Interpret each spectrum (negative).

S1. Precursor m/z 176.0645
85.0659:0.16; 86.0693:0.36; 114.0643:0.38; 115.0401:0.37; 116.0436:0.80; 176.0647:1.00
The ion is C7H11O5-. What was isolated is the M+1 isotope of that ion.

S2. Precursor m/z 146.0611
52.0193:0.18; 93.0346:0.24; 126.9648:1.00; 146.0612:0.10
Best ion formula, uncertain: C9H8NO-. Much of the strong signal is not assigned to this ion.

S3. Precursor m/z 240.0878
120.0820:0.52 "C8H10N- (loss of C3H4O5)"; 138.0562:1.00 "C7H8NO2- (loss of C4H6O3)"; 178.0874:0.90 "C10H12NO2- (loss of CH2O3)"; 196.0616:0.62 "C9H10NO4- (loss of C2H4O)"
Ion C11H14NO5-, likely [M-H]- of C11H15NO5; structure open.
Structure candidates for C11H15NO5 [M-H]-, most likely first: CCCC(=O)NC=C1C(=O)OC(C)(C)OC1=O 0.12; CC(=O)NC1=CC(C2COC(C)(C)O2)OC1=O 0.04; O=C(O)CC(O)CN1C(=O)C2CCCC2C1=O 0.03; not listed 0.81

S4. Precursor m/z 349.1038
174.0196:0.09; 174.0558:0.09 "C10H8NO2- (loss of C6H9NO5)"; 192.0302:0.13 "C9H6NO4- (loss of C7H11NO3)"; 202.0788:0.13; 231.0774:0.22 "C12H11N2O3- (loss of C4H6O4)"; 261.0882:0.06 "C13H13N2O4- (loss of C3H4O3)"; 275.1039:0.07 "C14H15N2O4- (loss of C2H2O3)"; 287.1036:0.11 "C15H15N2O4- (loss of CH2O3)"; 305.0778:0.17 "C14H13N2O6- (loss of C2H4O)"; 349.1036:1.00 "C16H17N2O7- precursor"
Ion C16H17N2O7-, likely [M-H]- of C16H18N2O7; structure open.

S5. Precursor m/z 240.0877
152.0719:0.51 "C8H10NO2- (loss of C3H4O3)"; 178.0875:0.91 "C10H12NO2- (loss of CH2O3)"; 196.0616:0.82 "C9H10NO4- (loss of C2H4O)"; 222.1250:0.49; 240.0879:1.00 "C11H14NO5- precursor"
Ion C11H14NO5-, likely [M-H]- of C11H15NO5; structure open.
Structure candidates for C11H15NO5 [M-H]-, most likely first: CC(O)C1C(=O)N2C(C(=O)O)=C(CO)C(C)C12 0.14; CC(O)C1C(=O)N2C(C(=O)O)C(=O)C(C)(C)C12 0.04; not listed 0.82

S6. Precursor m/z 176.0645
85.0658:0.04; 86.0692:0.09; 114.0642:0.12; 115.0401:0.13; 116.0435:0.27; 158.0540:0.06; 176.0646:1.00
The ion is C7H11O5-. What was isolated is the M+1 isotope of that ion.

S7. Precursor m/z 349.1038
174.0195:0.19; 192.0300:0.13 "C9H6NO4- (loss of C7H11NO3)"; 231.0773:0.29 "C12H11N2O3- (loss of C4H6O4)"; 287.1036:0.15 "C15H15N2O4- (loss of CH2O3)"; 305.0777:0.33 "C14H13N2O6- (loss of C2H4O)"; 349.1036:1.00 "C16H17N2O7- precursor"
Ion C16H17N2O7-, likely [M-H]- of C16H18N2O7; structure open. This scan alone may not settle the call.

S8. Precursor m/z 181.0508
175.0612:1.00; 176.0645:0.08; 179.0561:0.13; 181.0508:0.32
The ion is C9H9O4-. This scan alone may not settle the call. Much of the strong signal is not assigned to this ion.
